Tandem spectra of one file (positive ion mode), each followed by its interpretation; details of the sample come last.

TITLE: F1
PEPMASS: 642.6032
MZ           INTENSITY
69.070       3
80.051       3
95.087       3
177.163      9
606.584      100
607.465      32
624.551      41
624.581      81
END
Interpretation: Best ion formula, uncertain: C39H80NO5+. Retention time: 10.4 min.

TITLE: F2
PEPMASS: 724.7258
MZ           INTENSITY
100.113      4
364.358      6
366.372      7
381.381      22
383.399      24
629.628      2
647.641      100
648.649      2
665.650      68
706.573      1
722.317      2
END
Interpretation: Tentative formulas, best first: C50H94NO+ 0.08. Losses from the precursor: C3H9N to 665.650. Retention time: 10.5 min.

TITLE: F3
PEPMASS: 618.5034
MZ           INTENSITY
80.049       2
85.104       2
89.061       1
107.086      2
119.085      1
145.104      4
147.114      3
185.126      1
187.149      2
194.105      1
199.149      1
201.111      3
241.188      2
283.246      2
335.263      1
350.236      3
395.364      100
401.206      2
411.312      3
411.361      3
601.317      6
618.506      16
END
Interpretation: Best ion formula, uncertain: C38H68NO5+. This scan alone may not settle the call. (p = 0.67). Retention time: 10.4 min.

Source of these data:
Source given for the study: unidentified soil organisms
MS platform: TripleTOF 5600
Material: soil
Method: positive mode, TripleTOF 5600
Project: Nitrogen deposition soil samples
MassIVE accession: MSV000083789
